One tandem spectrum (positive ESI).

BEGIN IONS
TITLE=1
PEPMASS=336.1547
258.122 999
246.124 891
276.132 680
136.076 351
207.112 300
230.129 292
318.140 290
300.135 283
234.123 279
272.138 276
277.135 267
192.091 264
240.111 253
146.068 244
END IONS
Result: Tentative composition C16H22N3O5+. Elutes at 89 s.
Peaks:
  m/z 300.135 C16H18N3O3+ (2 H2O lost)
  m/z 276.132 C14H18N3O3+ (C2H4O2 lost)
  m/z 272.138 C15H18N3O2+ (CH2O2 + H2O lost)
  m/z 258.122 C14H16N3O2+ (C2H6O3 lost)
  m/z 246.124 C13H16N3O2+ (C3H6O3 lost)
  m/z 234.123 C12H16N3O2+
  m/z 230.129 C13H16N3O+
  m/z 207.112 C11H15N2O2+
  m/z 136.076 C8H10NO+

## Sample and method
Listed for the study as a whole: Homo sapiens, Rattus norvegicus
MS platform: maXis
Preparation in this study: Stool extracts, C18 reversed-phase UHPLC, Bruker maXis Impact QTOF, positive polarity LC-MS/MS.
Material: stool
Method: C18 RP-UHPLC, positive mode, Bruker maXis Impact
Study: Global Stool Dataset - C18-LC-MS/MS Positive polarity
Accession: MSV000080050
